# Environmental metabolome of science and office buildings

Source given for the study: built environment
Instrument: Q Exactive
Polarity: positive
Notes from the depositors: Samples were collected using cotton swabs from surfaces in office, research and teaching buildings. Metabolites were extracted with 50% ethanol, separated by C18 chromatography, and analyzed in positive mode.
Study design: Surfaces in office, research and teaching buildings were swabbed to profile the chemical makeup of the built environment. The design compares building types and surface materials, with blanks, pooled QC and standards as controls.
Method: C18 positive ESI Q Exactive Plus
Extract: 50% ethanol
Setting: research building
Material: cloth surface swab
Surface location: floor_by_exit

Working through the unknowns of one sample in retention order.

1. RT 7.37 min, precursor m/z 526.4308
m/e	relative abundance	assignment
57.070	40	C4H9+
69.070	4	C5H9+
71.086	42	C5H11+
73.065	4	C4H9O+
85.101	28	C6H13+
87.044	4	C4H7O2+
89.060	100
99.117	5	C7H15+
113.132	5	C8H17+
117.091	4	C6H13O2+
130.086	6
133.086	72
177.112	23
221.138	5
283.175	4
315.289	4
327.201	24	C14H31O8+
509.405	22	C27H57O8+ (loss of NH3)
ID: Tentatively CCCCCCCCCCCCCOCCOCCOCCOCCOCCOCCOCCO or a related isomer (C27H56O8, [M+NH4]+). Likely class: Organooxygen compounds.
Structure candidates for C27H56O8 [M+NH4]+, most likely first: CCCCCCCCCCCCCOCCOCCOCCOCCOCCOCCOCCO: 68%; CC(C)CCCCCCCCCCOCCOCCOCCOCCOCCOCCOCCO: 4%; other: 28%

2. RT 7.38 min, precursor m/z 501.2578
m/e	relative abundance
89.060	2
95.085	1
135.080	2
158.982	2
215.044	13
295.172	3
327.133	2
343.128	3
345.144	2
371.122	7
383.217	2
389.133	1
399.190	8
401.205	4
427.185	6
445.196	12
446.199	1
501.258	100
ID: Precursor loses C4H8 to 445.196. Low-mass fragments fit 135.080 C9H11O+, 95.085 C7H11+, 89.060 C4H9O2+. No formula scored well. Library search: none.

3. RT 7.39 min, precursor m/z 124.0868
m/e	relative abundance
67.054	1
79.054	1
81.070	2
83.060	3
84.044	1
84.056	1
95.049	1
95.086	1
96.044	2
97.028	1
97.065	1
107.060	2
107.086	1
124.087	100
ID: Ion formula C6H10N3+; adduct and structure open.

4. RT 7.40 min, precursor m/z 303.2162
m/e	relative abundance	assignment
57.070	10	C4H9+
71.013	15	C3H3O2+
89.023	100	C3H5O3+
113.060	6	C6H9O2+
145.086	27	C7H13O3+
ID: [M+H]+ of C16H30O5; best candidate, uncertain: dibutyl 2-butoxybutanedioate, CCCCOC(=O)CC(OCCCC)C(=O)OCCCC.
Structure candidates for C16H30O5 [M+H]+, most likely first: dibutyl 2-butoxybutanedioate, CCCCOC(=O)CC(OCCCC)C(=O)OCCCC: 60%; bis(2-methylpropyl) 2-(2-methylpropoxy)butanedioate, CC(C)COC(=O)CC(OCC(C)C)C(=O)OCC(C)C: 9%; other: 31%

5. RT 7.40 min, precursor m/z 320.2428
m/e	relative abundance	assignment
57.070	13	C4H9+
71.013	10	C3H3O2+
71.086	5	C5H11+
85.101	3
89.023	100	C3H5O3+
89.060	13	C4H9O2+
133.086	2
145.086	61	C7H13O3+
146.089	2
151.096	5	C6H15O4+
ID: [M+NH4]+ of C16H30O5; best candidate, uncertain: dibutyl 2-butoxybutanedioate, CCCCOC(=O)CC(OCCCC)C(=O)OCCCC.
Structure candidates for C16H30O5 [M+NH4]+, most likely first: dibutyl 2-butoxybutanedioate, CCCCOC(=O)CC(OCCCC)C(=O)OCCCC: 54%; bis(2-methylpropyl) 2-(2-methylpropoxy)butanedioate, CC(C)COC(=O)CC(OCC(C)C)C(=O)OCC(C)C: 15%; bis(2-methylpropyl) 2-butoxybutanedioate, CCCCOC(CC(=O)OCC(C)C)C(=O)OCC(C)C: 4%; other: 27%

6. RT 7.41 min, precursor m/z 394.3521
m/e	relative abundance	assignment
57.070	39	C4H9+
69.070	4
71.086	29	C5H11+
85.065	3
85.101	21	C6H13+
89.060	47
95.085	4
99.117	4	C7H15+
107.070	4	C4H11O3+
113.096	100	C7H13O+
114.099	4
133.086	25
149.023	26
151.096	4	C6H15O4+
177.112	6
195.123	45	C8H19O5+
377.326	27	C21H45O5+ (loss of NH3)
378.329	4
ID: Tentatively 2-[2-[2-(2-tridecoxyethoxy)ethoxy]ethoxy]ethanol, CCCCCCCCCCCCCOCCOCCOCCOCCO or a related isomer (C21H44O5, [M+NH4]+). Likely class: Organooxygen compounds.
Structure candidates for C21H44O5 [M+NH4]+, most likely first: 2-[2-[2-(2-tridecoxyethoxy)ethoxy]ethoxy]ethanol, CCCCCCCCCCCCCOCCOCCOCCOCCO: 23%; 2-[2-[2-[2-(11-methyldodecoxy)ethoxy]ethoxy]ethoxy]ethanol, CC(C)CCCCCCCCCCOCCOCCOCCOCCO: 6%; other: 71%

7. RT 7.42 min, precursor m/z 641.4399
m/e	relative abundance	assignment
57.070	46	C4H9+
71.086	59	C5H11+
81.070	40	C6H9+
83.085	32	C6H11+
89.060	100
95.085	66	C7H11+
107.085	51	C8H11+
109.101	60	C8H13+
133.086	53
137.132	61	C10H17+
155.143	71	C10H19O+
215.143	34	C15H19O+
229.158	41	C16H21O+
253.195	42	C19H25+
435.325	70	C30H43O2+
453.336	65	C30H45O3+
623.429	58	C39H59O6+ (loss of H2O)
641.444	69	precursor
ID: Best ion formula, uncertain: C39H61O7+. Another ion of the same compound would help confirm this.

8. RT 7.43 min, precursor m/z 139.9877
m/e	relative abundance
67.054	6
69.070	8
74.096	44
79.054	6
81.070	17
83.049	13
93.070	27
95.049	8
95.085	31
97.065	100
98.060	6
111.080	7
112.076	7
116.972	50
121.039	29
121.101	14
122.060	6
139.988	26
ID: Reads as inorganic or metal-containing ion. A better scan would help confirm this.

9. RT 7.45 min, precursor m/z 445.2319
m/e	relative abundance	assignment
89.060	1
177.029	5	C4H11NaO4P+
179.068	18	C8H12NaO3+
231.039	2	C7H13NaO5P+
259.034	16	C8H13NaO6P+
260.037	1
277.045	1	C8H15NaO7P+
287.102	5	C11H21NaO5P+
289.117	1
315.096	20	C12H21NaO6P+
316.100	1
333.107	7	C12H23NaO7P+
343.164	7	C15H29NaO5P+
345.179	1	C15H31NaO5P+
371.159	5	C16H29NaO6P+ (loss of C4H10O)
389.169	22	C16H31NaO7P+ (loss of C4H8)
390.172	2
445.232	100	precursor
ID: [M+Na]+ of C20H39O7P; best candidate, uncertain: dibutyl 2-dibutoxyphosphorylbutanedioate, CCCCOC(=O)CC(C(=O)OCCCC)P(=O)(OCCCC)OCCCC. Likely class: Organic phosphonic acids and derivatives.
Structure candidates for C20H39O7P [M+Na]+, most likely first: dibutyl 2-dibutoxyphosphorylbutanedioate, CCCCOC(=O)CC(C(=O)OCCCC)P(=O)(OCCCC)OCCCC: 54%; CC(C)COC(=O)CC(C(=O)OCC(C)C)P(=O)(OCC(C)C)OCC(C)C (in silico): 6%; other: 40%

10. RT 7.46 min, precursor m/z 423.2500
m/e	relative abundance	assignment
134.984	2
152.995	14	C3H6O5P+
162.979	18	C4H4O5P+
180.989	100	C4H6O6P+
181.993	3
199.000	5	C4H8O7P+
222.016	6
237.052	15	C8H14O6P+
293.115	5	C12H22O6P+
311.125	6	C12H24O7P+
367.187	3
ID: [M+H]+ of C20H39O7P, probably dibutyl 2-dibutoxyphosphorylbutanedioate, CCCCOC(=O)CC(C(=O)OCCCC)P(=O)(OCCCC)OCCCC.
Structure candidates for C20H39O7P [M+H]+, most likely first: dibutyl 2-dibutoxyphosphorylbutanedioate, CCCCOC(=O)CC(C(=O)OCCCC)P(=O)(OCCCC)OCCCC: 75%; other: 25%

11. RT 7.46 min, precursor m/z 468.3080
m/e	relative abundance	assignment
57.070	6	C4H9+
71.086	5	C5H11+
89.060	14	C4H9O2+
95.085	3
109.101	4
133.086	7	C6H13O3+
152.995	8	C3H6O5P+
162.979	13	C4H4O5P+
180.989	100	C4H6O6P+
199.000	6	C4H8O7P+
222.016	12
237.052	21	C8H14O6P+
293.115	11
311.125	8	C12H24O7P+
349.177	6
367.188	10	C16H32O7P+
423.250	11	C20H40O7P+ (loss of C2H7N)
451.367	3
ID: Ion C22H47NO7P+, likely [M+NH4]+ of C22H43O7P; structure open.

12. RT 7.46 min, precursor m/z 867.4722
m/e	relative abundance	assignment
101.071	3
179.068	5	C8H12NaO3+
259.034	6	C8H13NaO6P+
315.096	9	C12H21NaO6P+
333.106	3
343.164	3
371.159	3
389.169	12	C16H31NaO7P+
410.300	4
445.232	100	C20H39NaO7P+
446.235	10
509.369	2
594.424	2
ID: Best ion formula, uncertain: C40H78NaO14P2+.

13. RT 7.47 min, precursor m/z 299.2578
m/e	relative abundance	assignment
55.055	14	C4H7+
57.070	43	C4H9+
62.060	100
67.054	18	C5H7+
69.070	42	C5H9+
71.086	36	C5H11+
81.070	42	C6H9+
83.085	46	C6H11+
85.101	14	C6H13+
95.085	52	C7H11+
97.101	43	C7H13+
109.101	31	C8H13+
111.117	22	C8H15+
123.117	19	C9H15+
133.101	16	C10H13+
245.226	24	C18H29+ (loss of 3 H2O)
263.237	21	C18H31O+ (loss of 2 H2O)
283.263	13
ID: Ion formula C18H35O3+; adduct and structure open.

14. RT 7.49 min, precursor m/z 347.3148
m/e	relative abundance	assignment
55.054	3
57.070	33	C4H9+
69.070	4
71.086	29	C5H11+
81.070	4
83.085	5	C6H11+
85.101	22	C6H13+
89.060	100
95.085	3
97.101	5	C7H13+
107.070	6	C4H11O3+
109.101	2
130.086	8
133.086	17
149.023	8
151.096	32	C6H15O4+
ID: [M+H]+ of C20H42O4; probably 2-[2-(2-tetradecoxyethoxy)ethoxy]ethanol, CCCCCCCCCCCCCCOCCOCCOCCO or a near isomer. Likely class: Organooxygen compounds.
Structure candidates for C20H42O4 [M+H]+, most likely first: 2-[2-(2-tetradecoxyethoxy)ethoxy]ethanol, CCCCCCCCCCCCCCOCCOCCOCCO: 70%; other: 30%

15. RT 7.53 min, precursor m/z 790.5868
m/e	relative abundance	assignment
57.070	26	C4H9+
69.070	3
71.086	25	C5H11+
73.065	9	C4H9O+
83.085	3
85.101	18	C6H13+
87.044	14	C4H7O2+
89.060	100	C4H9O2+
97.101	4	C7H13+
99.117	3
117.091	10	C6H13O2+
130.086	8
131.070	4
133.086	53	C6H13O3+
177.112	18	C8H17O4+
221.138	3
271.263	5	C17H35O2+
315.289	3
ID: Ion C39H84NO14+, likely [M+NH4]+ of C39H80O14; structure open. Likely class: Organooxygen compounds.
Structure candidates for C39H80O14 [M+NH4]+, most likely first: CCCCCCCCCCCCCOCCOCCOCCOCCOCCOCCOCCOCCOCCOCCOCCOCCOCCO: 26%; CC(C)CCCCCCCCCCOCCOCCOCCOCCOCCOCCOCCOCCOCCOCCOCCOCCOCCO: 5%; other: 69%

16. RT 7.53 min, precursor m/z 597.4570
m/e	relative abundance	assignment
57.070	21	C4H9+
59.049	5	C3H7O+
69.070	4	C5H9+
71.086	21	C5H11+
73.065	4	C4H9O+
81.070	4	C6H9+
83.086	4
85.101	15	C6H13+
87.044	9	C4H7O2+
89.060	100	C4H9O2+
95.085	4	C7H11+
97.101	4	C7H13+
109.101	6	C8H13+
117.091	5	C6H13O2+
130.086	8
133.086	68	C6H13O3+
177.112	16	C8H17O4+
371.226	5
ID: Ion C31H65O10+, likely [M+H]+ of C31H64O10; structure open. Likely class: Organooxygen compounds.
Structure candidates for C31H64O10 [M+H]+, most likely first: CCCCCCCCCCCCCOCCOCCOCCOCCOCCOCCOCCOCCOCCO: 29%; CC(C)CCCCCCCCCCOCCOCCOCCOCCOCCOCCOCCOCCOCCO: 5%; other: 66%

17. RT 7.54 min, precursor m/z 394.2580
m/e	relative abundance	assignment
57.034	4	C3H5O+
57.070	23	C4H9+
69.070	2
71.086	14	C5H11+
85.065	4
85.101	10	C6H13+
89.060	32
95.085	2
107.070	3
113.096	100	C7H13O+
114.099	4
133.086	18
149.023	17	C8H5O3+
151.096	2
177.112	4
195.123	28	C8H19O5+
377.326	9
ID: Ion C22H36NO5+, likely [M+NH4]+ of C22H32O5; structure open.

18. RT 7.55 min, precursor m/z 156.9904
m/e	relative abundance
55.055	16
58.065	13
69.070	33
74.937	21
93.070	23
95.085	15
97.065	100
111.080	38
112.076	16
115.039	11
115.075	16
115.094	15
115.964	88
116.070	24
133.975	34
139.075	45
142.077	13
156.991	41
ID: Reads as inorganic or metal-containing ion. A better scan would help confirm this.

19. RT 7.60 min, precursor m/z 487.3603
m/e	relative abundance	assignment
57.070	1	C4H9+
71.086	1	C5H11+
81.070	1
85.101	1
89.060	2
91.054	2	C7H7+
92.057	1
105.070	1
133.101	15	C10H13+
134.104	8
135.108	1
195.122	1	C8H19O5+
391.341	3	C22H47O5+ (loss of C3H5NaO2)
487.360	100	precursor
ID: Ion C25H52NaO7+, likely [M+Na]+ of C25H52O7; structure open. Likely class: Organooxygen compounds. Another ion of the same compound would help confirm this.

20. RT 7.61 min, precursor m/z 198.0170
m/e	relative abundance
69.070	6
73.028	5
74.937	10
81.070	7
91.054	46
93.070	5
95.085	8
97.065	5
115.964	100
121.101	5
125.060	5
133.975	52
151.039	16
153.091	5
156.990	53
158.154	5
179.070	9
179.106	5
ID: Low-mass fragments fit 73.028 C3H5O2+. No formula scored well. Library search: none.

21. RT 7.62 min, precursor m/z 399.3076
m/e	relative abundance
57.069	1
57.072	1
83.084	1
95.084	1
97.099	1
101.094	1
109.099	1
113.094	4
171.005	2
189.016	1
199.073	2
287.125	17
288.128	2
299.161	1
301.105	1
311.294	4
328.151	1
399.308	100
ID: Best ion formula, uncertain: C21H44NaO5+. A better scan would help confirm this.

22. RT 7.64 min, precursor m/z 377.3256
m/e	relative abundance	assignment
57.070	60	C4H9+
69.070	4	C5H9+
71.086	27	C5H11+
85.101	18	C6H13+
89.060	100
95.086	6	C7H11+
99.117	5	C7H15+
107.070	10	C4H11O3+
109.101	4
113.096	30	C7H13O+
130.086	6
133.086	51
149.023	25
151.097	10	C6H15O4+
177.112	10
195.123	61	C8H19O5+
337.104	5
377.323	3	precursor
ID: Tentatively 2-[2-[2-(2-tridecoxyethoxy)ethoxy]ethoxy]ethanol, CCCCCCCCCCCCCOCCOCCOCCOCCO or a related isomer (C21H44O5, [M+H]+).
Structure candidates for C21H44O5 [M+H]+, most likely first: 2-[2-[2-(2-tridecoxyethoxy)ethoxy]ethoxy]ethanol, CCCCCCCCCCCCCOCCOCCOCCOCCO: 56%; other: 44%

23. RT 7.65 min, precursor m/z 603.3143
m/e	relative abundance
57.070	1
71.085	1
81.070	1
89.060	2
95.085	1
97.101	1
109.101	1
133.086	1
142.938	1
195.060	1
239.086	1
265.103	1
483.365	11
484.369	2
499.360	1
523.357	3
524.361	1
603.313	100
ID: Precursor loses SO3 to 523.357. Low-mass fragments fit 133.086 C6H13O3+, 109.101 C8H13+, 97.101 C7H13+, 95.085 C7H11+, 89.060 C4H9O2+, 81.070 C6H9+, 71.085 C5H11+, 57.070 C4H9+. No formula scored well. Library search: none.

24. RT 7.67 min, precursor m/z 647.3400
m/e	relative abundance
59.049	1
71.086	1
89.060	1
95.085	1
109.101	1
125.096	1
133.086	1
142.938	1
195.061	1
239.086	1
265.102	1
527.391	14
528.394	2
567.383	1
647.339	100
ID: Precursor loses SO3 to 567.383. Low-mass fragments fit 89.060 C4H9O2+, 59.049 C3H7O+. No formula scored well. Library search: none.

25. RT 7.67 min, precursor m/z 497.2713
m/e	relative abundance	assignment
57.070	19	C4H9+
69.070	5	C5H9+
71.086	19	C5H11+
81.070	4	C6H9+
83.085	5	C6H11+
85.101	13	C6H13+
87.044	8	C4H7O2+
89.060	48	C4H9O2+
95.085	4	C7H11+
97.101	7	C7H13+
103.039	8	C4H7O3+
125.096	4	C8H13O+
133.086	24	C6H13O3+
177.112	8	C8H17O4+
283.175	8	C12H27O7+
441.209	7	C20H34NaO9+ (loss of C4H8)
479.396	8
497.272	100	precursor
ID: Ion C24H42NaO9+, likely [M+Na]+ of C24H42O9; structure open. A better scan would help confirm this.
